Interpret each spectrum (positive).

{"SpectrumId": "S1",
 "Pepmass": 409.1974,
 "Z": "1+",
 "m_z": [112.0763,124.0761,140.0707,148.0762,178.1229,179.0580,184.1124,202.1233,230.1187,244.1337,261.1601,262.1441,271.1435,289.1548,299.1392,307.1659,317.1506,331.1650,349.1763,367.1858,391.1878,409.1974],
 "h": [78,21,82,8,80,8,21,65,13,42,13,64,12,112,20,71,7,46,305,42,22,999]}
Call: Likely formula C20H28N2O7 ([M+H]+, ion C20H29N2O7+). Confidence 0.82. tR 59 s.
Assigned peaks: 112.0763: C6H10NO+; 124.0761: C7H10NO+; 140.0707: C7H10NO2+; 178.1229: C11H16NO+; 184.1124: C13H14N+; 202.1233: C13H16NO+; 230.1187: C14H16NO2+; 244.1337: C15H18NO2+; 261.1601: C15H21N2O2+; 262.1441: C15H20NO3+; 289.1548: C16H21N2O3+; 299.1392: C17H19N2O3+; 307.1659: C16H23N2O4+; 331.1650: C18H23N2O4+; 349.1763: C18H25N2O5+; 391.1878: C20H27N2O6+; 409.1974: precursor

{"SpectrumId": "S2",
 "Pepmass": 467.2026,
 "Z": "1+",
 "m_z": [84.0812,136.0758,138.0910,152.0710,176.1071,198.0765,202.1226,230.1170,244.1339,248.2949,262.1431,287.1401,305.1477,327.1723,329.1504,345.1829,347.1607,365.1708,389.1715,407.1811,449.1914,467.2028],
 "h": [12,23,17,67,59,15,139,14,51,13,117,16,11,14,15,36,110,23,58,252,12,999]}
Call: Formula candidates: C22H31N2O9+ (91% of fragment height). Top candidate: [M+H]+ of C22H30N2O9. If C22H31N2O9+: assigned ions: 449.1914 C22H29N2O8+, 407.1811 C20H27N2O7+, 389.1715 C20H25N2O6+, 365.1708 C18H25N2O6+, 347.1607 C18H23N2O5+, 345.1829 C19H25N2O4+, 329.1504 C18H21N2O4+, 327.1723 C19H23N2O3+, 287.1401 C16H19N2O3+, 244.1339 C15H18NO2+, 202.1226 C13H16NO+, 198.0765 C9H12NO4+, 176.1071 C11H14NO+, 152.0710 C8H10NO2+, 138.0910 C8H12NO+, 136.0758 C8H10NO+, 84.0812 C5H10N+. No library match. tR 60 s.

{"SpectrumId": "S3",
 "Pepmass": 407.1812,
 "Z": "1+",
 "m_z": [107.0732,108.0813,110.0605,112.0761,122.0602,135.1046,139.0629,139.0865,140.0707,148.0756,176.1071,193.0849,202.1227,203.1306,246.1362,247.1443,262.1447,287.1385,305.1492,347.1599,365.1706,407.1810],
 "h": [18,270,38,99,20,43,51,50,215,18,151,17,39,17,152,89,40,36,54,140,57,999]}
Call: Tentative composition C20H27N2O7+. Confidence 0.55. tR 70 s.
Assigned peaks: 108.0813: C7H10N+; 110.0605: C6H8NO+; 112.0761: C6H10NO+; 122.0602: C7H8NO+; 135.1046: C9H13N+•; 139.0629: C7H9NO2+•; 139.0865: C7H11N2O+; 140.0707: C7H10NO2+; 148.0756: C9H10NO+; 176.1071: C11H14NO+; 202.1227: C13H16NO+; 246.1362: C14H18N2O2+•; 247.1443: C14H19N2O2+; 262.1447: C15H20NO3+; 287.1385: C13H21NO6+•; 347.1599: C18H23N2O5+; 365.1706: C18H25N2O6+; 407.1810: precursor

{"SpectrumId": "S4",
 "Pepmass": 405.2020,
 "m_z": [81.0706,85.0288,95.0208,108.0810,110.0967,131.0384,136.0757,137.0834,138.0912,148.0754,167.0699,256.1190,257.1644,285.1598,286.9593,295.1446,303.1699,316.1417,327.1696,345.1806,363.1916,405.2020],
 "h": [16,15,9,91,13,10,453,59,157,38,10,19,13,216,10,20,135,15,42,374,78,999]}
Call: Tentative composition C21H29N2O6+. Another ion of the same compound would help confirm this. Confidence 0.81. tR 70 s.
Assigned peaks: 108.0810: C7H10N+; 136.0757: C8H10NO+; 137.0834: C8H11NO+•; 138.0912: C8H12NO+; 148.0754: C9H10NO+; 256.1190: C12H18NO5+; 285.1598: C17H21N2O2+; 295.1446: C18H19N2O2+; 345.1806: C19H25N2O4+; 363.1916: C19H27N2O5+; 405.2020: precursor

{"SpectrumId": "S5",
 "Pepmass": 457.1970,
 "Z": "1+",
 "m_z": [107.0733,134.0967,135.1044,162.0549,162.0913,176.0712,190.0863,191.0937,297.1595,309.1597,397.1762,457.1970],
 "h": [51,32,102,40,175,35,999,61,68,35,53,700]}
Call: Likely formula C24H28N2O7 ([M+H]+, ion C24H29N2O7+). Confidence 0.82. tR 72 s.
Assigned peaks: 135.1044: C9H13N+•; 162.0913: C10H12NO+; 190.0863: C11H12NO2+; 297.1595: C18H21N2O2+; 397.1762: C22H25N2O5+; 457.1970: precursor

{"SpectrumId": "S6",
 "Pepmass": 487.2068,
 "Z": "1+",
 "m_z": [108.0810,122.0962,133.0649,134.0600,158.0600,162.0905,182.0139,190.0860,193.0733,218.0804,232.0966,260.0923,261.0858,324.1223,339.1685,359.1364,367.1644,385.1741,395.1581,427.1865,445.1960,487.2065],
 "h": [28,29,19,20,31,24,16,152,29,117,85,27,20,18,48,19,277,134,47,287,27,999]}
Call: Precursor loses C2H4O2 to 427.1865. Fragments with one fitting formula: 122.0962 C8H12N+, 108.0810 C7H10N+. Formula: undetermined. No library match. tR 83 s.

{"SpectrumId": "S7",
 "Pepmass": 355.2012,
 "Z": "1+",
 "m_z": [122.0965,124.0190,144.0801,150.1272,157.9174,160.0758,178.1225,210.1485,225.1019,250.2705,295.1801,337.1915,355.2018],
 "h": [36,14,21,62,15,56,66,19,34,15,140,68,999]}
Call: Composition C21H27N2O3+; not identified further. tR 86 s.

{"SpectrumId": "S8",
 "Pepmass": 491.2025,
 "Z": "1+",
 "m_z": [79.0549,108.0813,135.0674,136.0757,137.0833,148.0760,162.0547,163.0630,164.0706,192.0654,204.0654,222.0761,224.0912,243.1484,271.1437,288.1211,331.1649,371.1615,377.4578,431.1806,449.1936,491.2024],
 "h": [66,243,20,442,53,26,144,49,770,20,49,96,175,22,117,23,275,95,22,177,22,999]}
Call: Fragments with one fitting formula: 108.0813 C7H10N+, 79.0549 C6H7+. Formula: undetermined. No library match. tR 91 s.

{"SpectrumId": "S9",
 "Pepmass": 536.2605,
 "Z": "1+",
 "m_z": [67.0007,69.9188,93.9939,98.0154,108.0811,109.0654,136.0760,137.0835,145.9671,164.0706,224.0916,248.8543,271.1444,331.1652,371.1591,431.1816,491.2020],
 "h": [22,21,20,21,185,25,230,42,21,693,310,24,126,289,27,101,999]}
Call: Fragments with one fitting formula: 136.0760 C8H10NO+, 108.0811 C7H10N+. Formula candidates: C26H38N3O9+ (84% of fragment height). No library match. tR 91 s.

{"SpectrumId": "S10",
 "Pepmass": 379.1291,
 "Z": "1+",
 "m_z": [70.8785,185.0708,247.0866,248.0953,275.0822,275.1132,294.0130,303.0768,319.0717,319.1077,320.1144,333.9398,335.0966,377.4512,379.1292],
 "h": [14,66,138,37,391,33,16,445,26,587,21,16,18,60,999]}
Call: Likely formula C21H18N2O5 ([M+H]+, ion C21H19N2O5+). Confidence 0.81. tR 94 s.
Assigned peaks: 185.0708: C11H9N2O+; 247.0866: C16H11N2O+; 275.0822: C17H11N2O2+; 303.0768: C18H11N2O3+; 319.0717: C18H11N2O4+; 319.1077: C19H15N2O3+; 379.1292: precursor

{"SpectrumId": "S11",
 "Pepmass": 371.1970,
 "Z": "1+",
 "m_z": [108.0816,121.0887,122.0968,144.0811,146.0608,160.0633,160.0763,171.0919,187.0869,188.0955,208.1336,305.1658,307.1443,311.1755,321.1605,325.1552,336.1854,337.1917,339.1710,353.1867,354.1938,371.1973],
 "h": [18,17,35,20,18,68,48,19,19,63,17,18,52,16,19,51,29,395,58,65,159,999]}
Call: Likely formula C21H26N2O4 ([M+H]+, ion C21H27N2O4+). Confidence 0.96. tR 96 s.
Assigned peaks: 108.0816: C7H10N+; 122.0968: C8H12N+; 144.0811: C10H10N+; 146.0608: C9H8NO+; 160.0633: C9H8N2O+•; 160.0763: C10H10NO+; 171.0919: C11H11N2+; 187.0869: C11H11N2O+; 188.0955: C11H12N2O+•; 208.1336: C12H18NO2+; 305.1658: C20H21N2O+; 307.1443: C19H19N2O2+; 321.1605: C20H21N2O2+; 325.1552: C19H21N2O3+; 339.1710: C20H23N2O3+; 353.1867: C21H25N2O3+; 354.1938: C21H26N2O3+•; 371.1973: precursor
Chance of each structure for C21H26N2O4 [M+H]+: CCC12CCC[N+]3([O-])CCC4(C(=Nc5ccccc54)C(O)(C(=O)OC)C1)C23 (30%); Vincamine N-oxide, CCC12CCC[N+]3([O-])CCc4c(n(c5ccccc45)C(O)(C(=O)OC)C1)C23 (9%); CCC1CC2CC3(C(=O)OC)C4=Nc5ccccc5C4(O)CC[N+]([O-])(C2)C13 (in silico) (6%); something else (55%)

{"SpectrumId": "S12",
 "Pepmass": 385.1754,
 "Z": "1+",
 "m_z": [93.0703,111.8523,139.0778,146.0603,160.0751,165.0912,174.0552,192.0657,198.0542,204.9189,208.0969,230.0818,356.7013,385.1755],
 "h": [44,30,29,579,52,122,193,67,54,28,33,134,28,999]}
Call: Tentative composition C21H25N2O5+. Confidence 0.87. tR 110 s.
Assigned peaks: 93.0703: C7H9+; 146.0603: C9H8NO+; 165.0912: C10H13O2+; 174.0552: C10H8NO2+; 192.0657: C10H10NO3+; 208.0969: C11H14NO3+; 230.0818: C13H12NO3+; 385.1755: precursor

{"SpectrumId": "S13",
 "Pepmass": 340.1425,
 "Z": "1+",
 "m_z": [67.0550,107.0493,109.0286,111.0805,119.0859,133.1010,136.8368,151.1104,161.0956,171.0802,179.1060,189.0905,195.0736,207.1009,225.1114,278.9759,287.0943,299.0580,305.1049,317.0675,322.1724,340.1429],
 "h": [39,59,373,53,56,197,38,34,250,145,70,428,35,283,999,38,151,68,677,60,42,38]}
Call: Fragments with one fitting formula: 133.1010 C10H13+, 119.0859 C9H11+, 109.0286 C6H5O2+, 107.0493 C7H7O+. Formula candidates: C16H23ClN3O3+ (83% of fragment height). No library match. tR 115 s.

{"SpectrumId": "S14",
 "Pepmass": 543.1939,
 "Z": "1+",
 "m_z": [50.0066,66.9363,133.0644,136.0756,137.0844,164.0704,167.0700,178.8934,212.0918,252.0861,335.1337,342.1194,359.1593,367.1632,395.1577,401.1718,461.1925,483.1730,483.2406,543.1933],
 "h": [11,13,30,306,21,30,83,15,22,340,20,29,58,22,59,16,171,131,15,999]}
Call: Precursor loses C2H4O2 to 483.1730. Formula candidates: C22H31N4O12+ (89% of fragment height). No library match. tR 119 s.

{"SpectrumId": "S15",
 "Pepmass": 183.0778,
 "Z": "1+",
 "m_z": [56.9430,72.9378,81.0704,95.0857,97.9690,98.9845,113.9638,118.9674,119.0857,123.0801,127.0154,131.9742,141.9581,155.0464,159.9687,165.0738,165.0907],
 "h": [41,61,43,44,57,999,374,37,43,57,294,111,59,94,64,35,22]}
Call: [M+H]+ of C6H15O4P; a weak lead is Triethyl phosphate, CCOP(=O)(OCC)OCC or something close to it. A better scan would help confirm this. Confidence 0.64. tR 119 s.
Assigned peaks: 81.0704: C6H9+; 98.9845: H4O4P+; 127.0154: C2H8O4P+; 155.0464: C4H12O4P+
Chance of each structure for C6H15O4P [M+H]+: Triethyl phosphate, CCOP(=O)(OCC)OCC (30%); something else (70%)

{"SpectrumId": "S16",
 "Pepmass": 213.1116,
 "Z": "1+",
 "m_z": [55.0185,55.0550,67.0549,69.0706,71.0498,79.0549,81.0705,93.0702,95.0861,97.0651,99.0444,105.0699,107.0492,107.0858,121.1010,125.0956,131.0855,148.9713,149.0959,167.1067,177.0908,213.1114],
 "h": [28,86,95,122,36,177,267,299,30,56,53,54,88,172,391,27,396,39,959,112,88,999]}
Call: Precursor loses CH2O2 to 167.1067, CH2O2 + H2O to 149.0959, C5H8O4 to 81.0705. Fragments with one fitting formula: 121.1010 C9H13+, 107.0858 C8H11+, 105.0699 C8H9+, 99.0444 C5H7O2+, 97.0651 C6H9O+, 93.0702 C7H9+, 81.0705 C6H9+, 79.0549 C6H7+, 69.0706 C5H9+, 67.0549 C5H7+, 55.0550 C4H7+. Formula: undetermined. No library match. tR 120 s.

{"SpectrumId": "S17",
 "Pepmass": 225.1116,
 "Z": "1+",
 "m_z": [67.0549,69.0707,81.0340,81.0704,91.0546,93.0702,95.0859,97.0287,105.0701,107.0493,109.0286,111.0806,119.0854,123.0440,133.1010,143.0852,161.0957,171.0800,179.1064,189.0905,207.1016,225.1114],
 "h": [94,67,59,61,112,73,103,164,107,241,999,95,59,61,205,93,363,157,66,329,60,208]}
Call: Likely formula C12H16O4 ([M+H]+, ion C12H17O4+). Confidence 0.88. tR 120 s.
Assigned peaks: 67.0549: C5H7+; 69.0707: C5H9+; 81.0340: C5H5O+; 81.0704: C6H9+; 91.0546: C7H7+; 93.0702: C7H9+; 95.0859: C7H11+; 97.0287: C5H5O2+; 105.0701: C8H9+; 107.0493: C7H7O+; 109.0286: C6H5O2+; 111.0806: C7H11O+; 119.0854: C9H11+; 123.0440: C7H7O2+; 133.1010: C10H13+; 143.0852: C11H11+; 161.0957: C11H13O+; 179.1064: C11H15O2+; 207.1016: C12H15O3+; 225.1114: precursor
Chance of each structure for C12H16O4 [M+H]+: 7-(2,5-dioxocyclopent-3-en-1-yl)heptanoic acid, O=C(O)CCCCCCC1C(=O)C=CC1=O (21%); something else (79%)

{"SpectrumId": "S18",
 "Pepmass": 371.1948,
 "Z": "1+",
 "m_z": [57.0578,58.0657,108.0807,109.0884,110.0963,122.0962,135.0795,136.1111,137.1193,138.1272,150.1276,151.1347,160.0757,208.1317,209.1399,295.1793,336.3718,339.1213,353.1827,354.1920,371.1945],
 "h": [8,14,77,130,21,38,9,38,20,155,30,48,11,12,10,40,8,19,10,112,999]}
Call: Fragments with one fitting formula: 150.1276 C10H16N+, 122.0962 C8H12N+, 110.0963 C7H12N+, 108.0807 C7H10N+, 58.0657 C3H8N+. Formula: undetermined. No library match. tR 123 s.

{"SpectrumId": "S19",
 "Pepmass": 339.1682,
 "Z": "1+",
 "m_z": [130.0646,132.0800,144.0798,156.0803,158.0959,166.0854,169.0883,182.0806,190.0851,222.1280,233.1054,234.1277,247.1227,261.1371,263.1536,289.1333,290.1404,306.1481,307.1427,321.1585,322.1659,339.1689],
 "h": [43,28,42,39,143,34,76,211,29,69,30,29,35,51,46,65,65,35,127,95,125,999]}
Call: Precursor loses H2O to 321.1585, CH4O to 307.1427. Formula: undetermined. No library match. tR 125 s.

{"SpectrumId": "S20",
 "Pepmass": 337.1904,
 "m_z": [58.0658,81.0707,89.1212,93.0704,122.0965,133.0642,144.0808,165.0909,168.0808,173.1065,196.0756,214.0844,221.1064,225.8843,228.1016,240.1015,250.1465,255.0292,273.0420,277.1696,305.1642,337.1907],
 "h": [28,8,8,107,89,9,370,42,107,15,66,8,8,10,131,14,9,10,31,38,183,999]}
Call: Tentative composition C21H25N2O2+. A better scan would help confirm this. Confidence 0.80. tR 126 s.
Assigned peaks: 58.0658: C3H8N+; 93.0704: C7H9+; 122.0965: C8H12N+; 144.0808: C10H10N+; 165.0909: C10H13O2+; 168.0808: C12H10N+; 196.0756: C13H10NO+; 337.1907: precursor

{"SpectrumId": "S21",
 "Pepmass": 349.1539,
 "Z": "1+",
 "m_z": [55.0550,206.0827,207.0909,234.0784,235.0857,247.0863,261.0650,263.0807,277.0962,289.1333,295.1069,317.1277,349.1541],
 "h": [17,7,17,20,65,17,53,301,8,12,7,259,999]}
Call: Tentative composition C21H21N2O3+. Possibly formed in the source. tR 127 s.

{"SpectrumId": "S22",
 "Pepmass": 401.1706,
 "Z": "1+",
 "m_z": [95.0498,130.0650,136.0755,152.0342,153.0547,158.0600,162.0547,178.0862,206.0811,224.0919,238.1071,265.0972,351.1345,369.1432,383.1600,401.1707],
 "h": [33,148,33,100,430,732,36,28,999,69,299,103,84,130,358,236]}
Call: [M+H]+ of C21H24N2O6; best candidate, uncertain: COC(=O)C1=COC(C)C2CN(CCC3(O)C(=O)Nc4ccccc43)C(=O)CC12. Class: Indoles and derivatives. Confidence 0.63. tR 135 s.
Assigned peaks: 130.0650: C9H8N+; 152.0342: C7H6NO3+; 153.0547: C8H9O3+; 158.0600: C10H8NO+; 206.0811: C11H12NO3+; 224.0919: C11H14NO4+; 265.0972: C16H13N2O2+; 351.1345: C20H19N2O4+; 383.1600: C21H23N2O5+; 401.1707: precursor
Chance of each structure for C21H24N2O6 [M+H]+: COC(=O)C1=COC(C)C2CN(CCC3(O)C(=O)Nc4ccccc43)C(=O)CC12 (63%); something else (37%)

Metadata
Species: Carissa bispinosa
MS platform: Q Exactive
Method: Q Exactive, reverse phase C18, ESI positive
Material: leaves
Extract: ethyl acetate (100%)
Data set: sdiv ecometabolomics toydataset
